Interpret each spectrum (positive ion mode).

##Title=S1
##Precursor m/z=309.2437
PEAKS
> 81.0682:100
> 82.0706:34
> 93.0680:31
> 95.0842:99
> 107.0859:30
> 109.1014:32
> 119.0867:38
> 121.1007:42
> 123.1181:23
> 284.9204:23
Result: Ion formula probably C19H33O3+. Some main peaks are unassigned, so the spectrum may be mixed. RT 4.8 min.

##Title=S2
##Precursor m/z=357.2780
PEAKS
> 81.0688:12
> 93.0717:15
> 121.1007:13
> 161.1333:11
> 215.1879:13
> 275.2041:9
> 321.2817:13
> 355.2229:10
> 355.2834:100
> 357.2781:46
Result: Ion formula probably C24H37O2+. This scan alone may not settle the call. RT 5.9 min.

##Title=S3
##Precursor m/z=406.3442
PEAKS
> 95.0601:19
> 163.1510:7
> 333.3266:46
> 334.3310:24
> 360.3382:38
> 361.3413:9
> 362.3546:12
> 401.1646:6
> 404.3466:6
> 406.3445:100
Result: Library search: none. No formula scored well. Neutral losses: CO2 to 362.3546, CH2O2 to 360.3382. Fragments with one fitting formula: 95.0601 C5H7N2+. RT 4.9 min.

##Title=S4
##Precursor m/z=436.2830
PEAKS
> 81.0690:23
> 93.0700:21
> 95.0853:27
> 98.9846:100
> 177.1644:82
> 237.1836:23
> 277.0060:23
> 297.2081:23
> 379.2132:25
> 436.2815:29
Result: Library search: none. Ranked ion formulas (unconfirmed): C21H43NO6P+ (64% of fragment height). Top candidate: [M+H]+ of C21H42NO6P. Assuming C21H43NO6P+: fragments: 177.1644 C13H21+, 98.9846 H4O4P+, 95.0853 C7H11+, 93.0700 C7H9+, 81.0690 C6H9+. RT 4.7 min.

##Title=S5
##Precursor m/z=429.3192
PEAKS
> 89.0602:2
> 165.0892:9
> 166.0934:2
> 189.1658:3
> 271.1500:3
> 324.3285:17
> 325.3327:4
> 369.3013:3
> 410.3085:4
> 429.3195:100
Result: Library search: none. No formula scored well. Fragments with one fitting formula: 89.0602 C4H9O2+. RT 5.8 min.

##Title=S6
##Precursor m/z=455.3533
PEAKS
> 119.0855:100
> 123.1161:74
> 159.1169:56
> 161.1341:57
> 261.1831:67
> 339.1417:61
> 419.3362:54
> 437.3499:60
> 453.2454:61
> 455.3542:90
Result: Composition C30H47O3+; not identified further. Some main peaks are unassigned, so the spectrum may be mixed. RT 4.7 min.

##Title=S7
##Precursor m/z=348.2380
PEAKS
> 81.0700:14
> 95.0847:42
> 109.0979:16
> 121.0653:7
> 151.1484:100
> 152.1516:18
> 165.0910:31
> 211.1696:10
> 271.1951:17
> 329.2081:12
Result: Ion formula probably C17H34NO6+. RT 4.7 min.
Peak assignments: m/z 81.0700 C6H9+; m/z 95.0847 C7H11+; m/z 121.0653 C8H9O+; m/z 151.1484 C11H19+; m/z 165.0910 C10H13O2+; m/z 211.1696 C13H23O2+

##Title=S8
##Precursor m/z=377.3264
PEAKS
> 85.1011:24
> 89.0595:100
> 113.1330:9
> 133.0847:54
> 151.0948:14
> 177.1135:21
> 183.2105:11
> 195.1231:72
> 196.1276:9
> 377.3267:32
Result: Likely formula C21H44O5 ([M+H]+, ion C21H45O5+). This scan alone may not settle the call. RT 6.2 min.
Structure candidates for C21H44O5 [M+H]+, most likely first: 2-[2-[2-(2-tridecoxyethoxy)ethoxy]ethoxy]ethanol, CCCCCCCCCCCCCOCCOCCOCCOCCO 27%; 2-[2-[2-[2-(11-methyldodecoxy)ethoxy]ethoxy]ethoxy]ethanol, CC(C)CCCCCCCCCCOCCOCCOCCOCCO 7%; 2-[2-[2-(2-tridecan-6-yloxyethoxy)ethoxy]ethoxy]ethanol, CCCCCCCC(CCCCC)OCCOCCOCCOCCO 6%; 2-[2-[2-(2-tridecan-7-yloxyethoxy)ethoxy]ethoxy]ethanol, CCCCCCC(CCCCCC)OCCOCCOCCOCCO 6%; 2-[2-[2-(2-tridecan-5-yloxyethoxy)ethoxy]ethoxy]ethanol, CCCCCCCCC(CCCC)OCCOCCOCCOCCO 5%; not listed 49%
Peak assignments: m/z 85.1011 C6H13+; m/z 113.1330 C8H17+; m/z 183.2105 C13H27+; m/z 195.1231 C8H19O5+; m/z 377.3267 C21H45O5+ (precursor)

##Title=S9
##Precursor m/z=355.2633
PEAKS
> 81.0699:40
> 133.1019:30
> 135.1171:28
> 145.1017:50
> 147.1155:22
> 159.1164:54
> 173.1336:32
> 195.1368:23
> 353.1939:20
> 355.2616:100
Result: Composition C24H35O2+; not identified further. RT 5.2 min.

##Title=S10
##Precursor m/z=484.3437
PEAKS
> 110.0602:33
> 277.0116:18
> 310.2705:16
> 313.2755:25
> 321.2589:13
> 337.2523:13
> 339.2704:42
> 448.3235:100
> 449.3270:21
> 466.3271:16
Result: Ion formula probably C30H46NO4+. RT 5.0 min.

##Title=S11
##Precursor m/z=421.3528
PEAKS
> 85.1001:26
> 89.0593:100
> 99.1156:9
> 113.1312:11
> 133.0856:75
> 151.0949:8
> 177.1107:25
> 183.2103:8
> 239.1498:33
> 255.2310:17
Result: Likely formula C23H48O6 ([M+H]+, ion C23H49O6+). Class: Organooxygen compounds. This scan alone may not settle the call. RT 6.1 min.
Structure candidates for C23H48O6 [M+H]+, most likely first: 2-[2-[2-[2-(2-tridecoxyethoxy)ethoxy]ethoxy]ethoxy]ethanol, CCCCCCCCCCCCCOCCOCCOCCOCCOCCO 28%; not listed 72%
Peak assignments: m/z 183.2103 C13H27+; m/z 239.1498 C10H23O6+

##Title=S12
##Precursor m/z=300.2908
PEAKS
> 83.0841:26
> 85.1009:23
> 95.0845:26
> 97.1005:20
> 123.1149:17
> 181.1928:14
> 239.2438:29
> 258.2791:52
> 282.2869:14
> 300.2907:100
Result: Ion formula probably C18H38NO2+. RT 5.9 min.

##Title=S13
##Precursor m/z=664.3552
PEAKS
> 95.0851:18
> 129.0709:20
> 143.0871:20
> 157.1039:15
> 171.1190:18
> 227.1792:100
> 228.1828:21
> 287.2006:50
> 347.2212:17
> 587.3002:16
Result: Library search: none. No formula scored well. Fragments with one fitting formula: 95.0851 C7H11+. RT 4.7 min.

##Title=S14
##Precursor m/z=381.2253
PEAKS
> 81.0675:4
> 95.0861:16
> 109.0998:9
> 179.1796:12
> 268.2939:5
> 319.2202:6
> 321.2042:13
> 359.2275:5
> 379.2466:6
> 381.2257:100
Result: Ion formula probably C19H34NaO6+. RT 5.5 min.

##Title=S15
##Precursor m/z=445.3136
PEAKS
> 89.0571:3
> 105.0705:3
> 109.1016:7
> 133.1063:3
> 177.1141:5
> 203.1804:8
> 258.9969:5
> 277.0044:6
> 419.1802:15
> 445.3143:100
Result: Composition C22H46NaO7+; not identified further. Another ion of the same compound would help confirm this. RT 4.9 min.

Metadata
Organism: Homo sapiens
Mass spectrometer: maXis
Run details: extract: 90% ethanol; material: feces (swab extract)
Project: AMG 500 09202016
